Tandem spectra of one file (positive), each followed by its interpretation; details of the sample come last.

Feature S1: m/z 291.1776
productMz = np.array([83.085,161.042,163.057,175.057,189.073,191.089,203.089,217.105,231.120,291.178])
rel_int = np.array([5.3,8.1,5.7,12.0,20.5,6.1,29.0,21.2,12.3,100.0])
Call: Ion formula probably C18H27OS+. Confidence 0.82. Retention 1097 s.

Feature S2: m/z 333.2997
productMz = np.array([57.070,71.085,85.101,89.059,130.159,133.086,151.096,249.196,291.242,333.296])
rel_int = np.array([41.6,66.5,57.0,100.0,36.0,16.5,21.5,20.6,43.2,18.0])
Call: Tentatively 2-[2-(2-tridecoxyethoxy)ethoxy]ethanol, CCCCCCCCCCCCCOCCOCCOCCO or a related isomer (C19H40O4, [M+H]+). Confidence 0.51. Retention 1196 s.
Chance of each structure for C19H40O4 [M+H]+: 2-[2-(2-tridecoxyethoxy)ethoxy]ethanol, CCCCCCCCCCCCCOCCOCCOCCO, p=26%; 2-[2-[2-(11-methyldodecoxy)ethoxy]ethoxy]ethanol, CC(C)CCCCCCCCCCOCCOCCOCCO, p=12%; none of these, p=62%

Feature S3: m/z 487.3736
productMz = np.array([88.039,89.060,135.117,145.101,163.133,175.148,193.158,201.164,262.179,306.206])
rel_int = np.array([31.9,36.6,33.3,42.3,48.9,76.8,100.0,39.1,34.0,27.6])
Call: Formula candidates: C26H51N2O6+ (89% of fragment height). Small ions: 163.133 C8H19O3+, 145.101 C11H13+, 89.060 C4H9O2+. Commonly read as 89.060 (polyethylene glycol unit), though other structures fit. Retention 1062 s.

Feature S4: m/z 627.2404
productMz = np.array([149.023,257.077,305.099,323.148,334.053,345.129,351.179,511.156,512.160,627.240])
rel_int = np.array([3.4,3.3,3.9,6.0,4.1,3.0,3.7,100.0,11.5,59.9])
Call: Ion C31H40NaO12+, likely [M+Na]+ of C31H40O12; structure open. Class: Benzene and substituted derivatives. Confidence 0.77. Retention 1017 s.

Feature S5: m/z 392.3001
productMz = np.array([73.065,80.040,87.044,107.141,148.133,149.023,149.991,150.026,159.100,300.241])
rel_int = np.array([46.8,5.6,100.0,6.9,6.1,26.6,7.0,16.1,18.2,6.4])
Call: Formula candidates: C20H42NO6+ (51% of fragment height). Small ions: 148.133 C7H18NO2+, 87.044 C4H7O2+, 73.065 C4H9O+. Retention 1031 s.

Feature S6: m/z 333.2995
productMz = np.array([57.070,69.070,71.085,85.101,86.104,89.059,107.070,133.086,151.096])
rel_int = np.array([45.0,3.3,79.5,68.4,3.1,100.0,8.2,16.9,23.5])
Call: Tentatively 2-[2-(2-tridecoxyethoxy)ethoxy]ethanol, CCCCCCCCCCCCCOCCOCCOCCO or a related isomer (C19H40O4, [M+H]+). Class: Organooxygen compounds. Confidence 0.64. Retention 1186 s.
Chance of each structure for C19H40O4 [M+H]+: 2-[2-(2-tridecoxyethoxy)ethoxy]ethanol, CCCCCCCCCCCCCOCCOCCOCCO, p=64%; 2-[2-[2-(11-methyldodecoxy)ethoxy]ethoxy]ethanol, CC(C)CCCCCCCCCCOCCOCCOCCO, p=4%; none of these, p=32%

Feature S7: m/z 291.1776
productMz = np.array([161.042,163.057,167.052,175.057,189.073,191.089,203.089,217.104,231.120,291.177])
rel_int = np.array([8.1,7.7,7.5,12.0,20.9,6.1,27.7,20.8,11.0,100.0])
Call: Ion formula probably C18H27OS+. Confidence 0.82. Retention 1093 s.

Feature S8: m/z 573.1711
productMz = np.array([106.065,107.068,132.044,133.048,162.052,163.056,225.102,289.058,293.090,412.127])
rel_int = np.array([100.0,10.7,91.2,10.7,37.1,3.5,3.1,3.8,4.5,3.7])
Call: [M+H]+ of C29H22F6N4O2; best candidate, uncertain: O=C(Nc1ccc(Cc2ccc(NC(=O)Nc3ccccc3C(F)(F)F)cc2)cc1)Nc1ccccc1C(F)(F)F. Class: Benzene and substituted derivatives. Confidence 0.56. Retention 1173 s.
Chance of each structure for C29H22F6N4O2 [M+H]+: O=C(Nc1ccc(Cc2ccc(NC(=O)Nc3ccccc3C(F)(F)F)cc2)cc1)Nc1ccccc1C(F)(F)F, p=56%; O=C(Nc1ccc(Cc2ccc(NC(=O)Nc3cccc(C(F)(F)F)c3)cc2)cc1)Nc1cccc(C(F)(F)F)c1, p=11%; none of these, p=33%

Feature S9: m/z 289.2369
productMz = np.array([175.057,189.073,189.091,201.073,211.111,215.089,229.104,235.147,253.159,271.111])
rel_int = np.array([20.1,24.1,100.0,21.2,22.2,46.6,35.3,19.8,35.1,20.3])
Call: Ion formula probably C16H33O4+. This spectrum alone may not be enough to confirm it. Retention 1079 s.

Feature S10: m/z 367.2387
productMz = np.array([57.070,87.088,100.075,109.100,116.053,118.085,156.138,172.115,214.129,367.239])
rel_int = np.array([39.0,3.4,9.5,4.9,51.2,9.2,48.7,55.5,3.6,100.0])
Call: Small ions: 156.138 C9H18NO+, 57.070 C4H9+. Retention 1233 s.

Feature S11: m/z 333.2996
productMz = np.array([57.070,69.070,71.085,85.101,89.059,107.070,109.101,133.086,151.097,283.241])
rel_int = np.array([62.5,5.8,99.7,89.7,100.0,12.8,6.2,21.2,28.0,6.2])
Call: Tentatively 2-[2-(2-tridecoxyethoxy)ethoxy]ethanol, CCCCCCCCCCCCCOCCOCCOCCO or a related isomer (C19H40O4, [M+H]+). Confidence 0.63. Retention 1178 s.
Chance of each structure for C19H40O4 [M+H]+: 2-[2-(2-tridecoxyethoxy)ethoxy]ethanol, CCCCCCCCCCCCCOCCOCCOCCO, p=63%; 2-[2-[2-(11-methyldodecoxy)ethoxy]ethoxy]ethanol, CC(C)CCCCCCCCCCOCCOCCOCCO, p=4%; none of these, p=33%

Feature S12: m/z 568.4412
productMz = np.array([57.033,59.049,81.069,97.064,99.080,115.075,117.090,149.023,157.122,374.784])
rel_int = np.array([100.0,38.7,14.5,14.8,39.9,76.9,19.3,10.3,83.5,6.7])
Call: Ion C29H62NO9+, likely [M+NH4]+ of C29H58O9; structure open. Confidence 0.86. Retention 1069 s.

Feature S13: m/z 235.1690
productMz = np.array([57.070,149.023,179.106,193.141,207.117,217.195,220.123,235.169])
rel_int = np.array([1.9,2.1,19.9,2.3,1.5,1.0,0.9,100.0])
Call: [M+H]+ of C15H22O2, probably 3,5-Ditert-butyl-4-hydroxybenzaldehyde, CC(C)(C)c1cc(C=O)cc(C(C)(C)C)c1O. Confidence 0.83. Retention 1111 s.
Chance of each structure for C15H22O2 [M+H]+: 3,5-Ditert-butyl-4-hydroxybenzaldehyde, CC(C)(C)c1cc(C=O)cc(C(C)(C)C)c1O, p=83%; 3,5-Di-tert-butylsalicylaldehyde, CC(C)(C)c1cc(C=O)c(O)c(C(C)(C)C)c1, p=6%; none of these, p=11%

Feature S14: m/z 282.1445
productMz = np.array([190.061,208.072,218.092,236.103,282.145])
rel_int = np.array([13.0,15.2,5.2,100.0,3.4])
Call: [M+H]+ of C13H19N3O4; best candidate, uncertain: CCOC(=O)C(=CNc1cc(C)nn1C)C(=O)OCC. Confidence 0.52. Retention 1035 s.
Chance of each structure for C13H19N3O4 [M+H]+: CCOC(=O)C(=CNc1cc(C)nn1C)C(=O)OCC, p=52%; CCOC(=O)C(=CNc1ccnn1CC)C(=O)OCC, p=6%; CCOC(=O)Nc1cc(NC(=O)OCC)c(C)nc1C, p=5%; none of these, p=37%

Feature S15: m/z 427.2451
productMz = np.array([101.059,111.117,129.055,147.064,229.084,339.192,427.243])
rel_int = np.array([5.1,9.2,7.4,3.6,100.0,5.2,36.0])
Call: Ion C24H36NaO5+, likely [M+Na]+ of C24H36O5; structure open. A better scan would help confirm this. Confidence 0.88. Retention 1228 s.
Chance of each structure for C24H36O5 [M+Na]+: CCCCC(CC)COC(=O)c1ccccc1C(=O)OCC(CC)CCC(C)=O (in silico), p=7%; 2-O-octanoyl 1-O-octyl benzene-1,2-dicarboxylate, CCCCCCCCOC(=O)c1ccccc1C(=O)OC(=O)CCCCCCC, p=4%; none of these, p=89%

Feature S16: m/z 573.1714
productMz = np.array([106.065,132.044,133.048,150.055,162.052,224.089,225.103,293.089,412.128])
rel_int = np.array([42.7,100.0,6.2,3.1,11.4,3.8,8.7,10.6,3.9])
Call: [M+H]+ of C29H22F6N4O2; best candidate, uncertain: O=C(Nc1ccc(Cc2ccc(NC(=O)Nc3ccccc3C(F)(F)F)cc2)cc1)Nc1ccccc1C(F)(F)F. Confidence 0.55. Retention 1164 s.
Chance of each structure for C29H22F6N4O2 [M+H]+: O=C(Nc1ccc(Cc2ccc(NC(=O)Nc3ccccc3C(F)(F)F)cc2)cc1)Nc1ccccc1C(F)(F)F, p=55%; O=C(Nc1ccc(Cc2ccc(NC(=O)Nc3cccc(C(F)(F)F)c3)cc2)cc1)Nc1cccc(C(F)(F)F)c1, p=11%; none of these, p=34%

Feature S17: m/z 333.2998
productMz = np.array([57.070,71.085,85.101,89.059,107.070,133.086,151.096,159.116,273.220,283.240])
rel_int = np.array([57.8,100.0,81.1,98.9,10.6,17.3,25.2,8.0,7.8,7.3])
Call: Tentatively 2-[2-(2-tridecoxyethoxy)ethoxy]ethanol, CCCCCCCCCCCCCOCCOCCOCCO or a related isomer (C19H40O4, [M+H]+). Class: Organooxygen compounds. Confidence 0.62. Retention 1177 s.
Chance of each structure for C19H40O4 [M+H]+: 2-[2-(2-tridecoxyethoxy)ethoxy]ethanol, CCCCCCCCCCCCCOCCOCCOCCO, p=62%; 2-[2-[2-(11-methyldodecoxy)ethoxy]ethoxy]ethanol, CC(C)CCCCCCCCCCOCCOCCOCCO, p=4%; none of these, p=34%

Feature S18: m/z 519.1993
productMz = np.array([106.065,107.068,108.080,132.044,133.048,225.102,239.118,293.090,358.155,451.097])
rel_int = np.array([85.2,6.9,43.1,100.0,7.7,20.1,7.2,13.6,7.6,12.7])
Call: Ion C29H26F3N4O2+, likely [M+H]+ of C29H25F3N4O2; structure open. Class: Benzene and substituted derivatives. Confidence 0.85. Retention 1140 s.

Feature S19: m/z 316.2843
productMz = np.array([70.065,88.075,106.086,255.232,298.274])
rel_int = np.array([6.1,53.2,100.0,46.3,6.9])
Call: [M+H]+ of C18H37NO3; probably N,N-bis(2-hydroxyethyl)tetradecanamide, CCCCCCCCCCCCCC(=O)N(CCO)CCO or a near isomer. Class: Fatty Acyls. Confidence 0.73. Retention 1112 s.
Chance of each structure for C18H37NO3 [M+H]+: N,N-bis(2-hydroxyethyl)tetradecanamide, CCCCCCCCCCCCCC(=O)N(CCO)CCO, p=73%; none of these, p=27%

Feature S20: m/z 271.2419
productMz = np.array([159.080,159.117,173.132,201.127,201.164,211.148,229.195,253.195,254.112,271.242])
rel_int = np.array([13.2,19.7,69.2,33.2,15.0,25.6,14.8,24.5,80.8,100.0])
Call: Ion formula C20H31+; adduct and structure open. Confidence 0.96. Retention 1052 s.

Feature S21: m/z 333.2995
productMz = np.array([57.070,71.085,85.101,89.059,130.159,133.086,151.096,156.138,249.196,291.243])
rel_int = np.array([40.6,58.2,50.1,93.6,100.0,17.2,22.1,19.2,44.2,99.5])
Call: Ion formula C19H41O4+; adduct and structure open. Class: Organooxygen compounds. Confidence 1.00. Retention 1195 s.

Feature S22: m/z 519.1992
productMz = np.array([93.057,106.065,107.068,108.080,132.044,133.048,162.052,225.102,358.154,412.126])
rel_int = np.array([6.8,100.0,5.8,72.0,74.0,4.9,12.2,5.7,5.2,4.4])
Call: Ion C29H26F3N4O2+, likely [M+H]+ of C29H25F3N4O2; structure open. Confidence 0.86. Retention 1150 s.

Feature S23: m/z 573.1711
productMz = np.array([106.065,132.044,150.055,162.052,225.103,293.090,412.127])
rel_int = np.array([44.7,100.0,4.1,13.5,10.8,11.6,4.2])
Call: [M+H]+ of C29H22F6N4O2; best candidate, uncertain: O=C(Nc1ccc(Cc2ccc(NC(=O)Nc3ccccc3C(F)(F)F)cc2)cc1)Nc1ccccc1C(F)(F)F. Class: Benzene and substituted derivatives. Confidence 0.55. Retention 1166 s.
Chance of each structure for C29H22F6N4O2 [M+H]+: O=C(Nc1ccc(Cc2ccc(NC(=O)Nc3ccccc3C(F)(F)F)cc2)cc1)Nc1ccccc1C(F)(F)F, p=55%; O=C(Nc1ccc(Cc2ccc(NC(=O)Nc3cccc(C(F)(F)F)c3)cc2)cc1)Nc1cccc(C(F)(F)F)c1, p=11%; none of these, p=34%

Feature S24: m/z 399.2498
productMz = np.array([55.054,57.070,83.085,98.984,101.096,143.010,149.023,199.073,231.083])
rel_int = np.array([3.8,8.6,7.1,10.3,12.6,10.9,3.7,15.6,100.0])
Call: [M+H]+ of C18H39O7P, probably Tri(butoxyethyl)phosphate, CCCCOCCOP(=O)(OCCOCCCC)OCCOCCCC. Much of the strong signal is not assigned to this ion. Retention 1139 s.

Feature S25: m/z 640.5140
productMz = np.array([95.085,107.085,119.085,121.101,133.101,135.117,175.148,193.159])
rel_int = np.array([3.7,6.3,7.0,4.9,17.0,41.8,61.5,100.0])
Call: Formula candidates: C37H70NO7+ (100% of fragment height). Small ions: 135.117 C10H15+, 133.101 C10H13+, 119.085 C9H11+. Retention 1234 s.

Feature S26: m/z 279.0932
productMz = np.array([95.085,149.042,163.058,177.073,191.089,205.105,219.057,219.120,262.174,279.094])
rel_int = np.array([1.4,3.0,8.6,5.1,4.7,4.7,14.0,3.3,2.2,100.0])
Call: Ion formula probably C18H16OP+. This spectrum alone may not be enough to confirm it. Retention 1090 s.

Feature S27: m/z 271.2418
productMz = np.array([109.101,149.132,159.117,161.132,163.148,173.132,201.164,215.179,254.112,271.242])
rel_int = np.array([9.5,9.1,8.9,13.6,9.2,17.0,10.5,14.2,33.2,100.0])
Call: Ion formula C20H31+; adduct and structure open. Confidence 0.96. Retention 1050 s.

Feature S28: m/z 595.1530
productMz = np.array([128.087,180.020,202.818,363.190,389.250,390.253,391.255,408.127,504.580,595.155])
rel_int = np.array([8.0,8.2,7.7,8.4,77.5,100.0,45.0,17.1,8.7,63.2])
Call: Ion formula C29H22F6N4NaO2+; adduct and structure open. Another ion of the same compound would help confirm this. Retention 1174 s.

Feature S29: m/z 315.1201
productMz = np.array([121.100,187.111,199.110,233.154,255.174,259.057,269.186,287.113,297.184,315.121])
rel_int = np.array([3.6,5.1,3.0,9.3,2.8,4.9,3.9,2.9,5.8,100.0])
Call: Ion formula probably C16H20NaO5+. A better scan would help confirm this. Retention 1027 s.

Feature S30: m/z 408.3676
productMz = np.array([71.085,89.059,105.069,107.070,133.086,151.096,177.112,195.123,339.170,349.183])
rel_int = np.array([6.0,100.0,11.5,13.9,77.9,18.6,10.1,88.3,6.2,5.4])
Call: Tentatively 2-[2-[2-(2-tetradecoxyethoxy)ethoxy]ethoxy]ethanol, CCCCCCCCCCCCCCOCCOCCOCCOCCO or a related isomer (C22H46O5, [M+NH4]+). Confidence 0.63. Retention 1150 s.
Chance of each structure for C22H46O5 [M+NH4]+: 2-[2-[2-(2-tetradecoxyethoxy)ethoxy]ethoxy]ethanol, CCCCCCCCCCCCCCOCCOCCOCCOCCO, p=63%; none of these, p=37%

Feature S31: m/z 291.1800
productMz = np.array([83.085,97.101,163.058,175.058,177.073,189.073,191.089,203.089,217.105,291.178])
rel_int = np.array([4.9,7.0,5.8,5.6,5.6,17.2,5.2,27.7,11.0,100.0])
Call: Small ions: 97.101 C7H13+, 83.085 C6H11+. Retention 1085 s.

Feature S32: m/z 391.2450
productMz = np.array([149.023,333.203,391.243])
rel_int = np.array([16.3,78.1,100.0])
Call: Ion C21H36NaO5+, likely [M+Na]+ of C21H36O5; structure open. Confidence 0.85. Retention 1101 s.

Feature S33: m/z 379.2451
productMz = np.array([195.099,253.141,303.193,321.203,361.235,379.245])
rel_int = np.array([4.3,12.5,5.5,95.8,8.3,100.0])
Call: Ion C20H36NaO5+, likely [M+Na]+ of C20H36O5; structure open. Confidence 0.79. Retention 1017 s.

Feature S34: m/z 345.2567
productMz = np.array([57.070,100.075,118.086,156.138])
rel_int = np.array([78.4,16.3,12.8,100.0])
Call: Formula candidates: C18H37N2O2S+ (96% of fragment height). Small ions: 156.138 C9H18NO+, 100.075 C5H10NO+, 57.070 C4H9+. Retention 1232 s.

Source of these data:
Source given for the study: environmental samples
Instrument: Q Exactive
Preparation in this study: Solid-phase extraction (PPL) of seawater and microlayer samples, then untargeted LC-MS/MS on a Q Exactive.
Setting: seaspray mesocosm
Material: filter
Extract: solid-phase extraction (PPL)
Study: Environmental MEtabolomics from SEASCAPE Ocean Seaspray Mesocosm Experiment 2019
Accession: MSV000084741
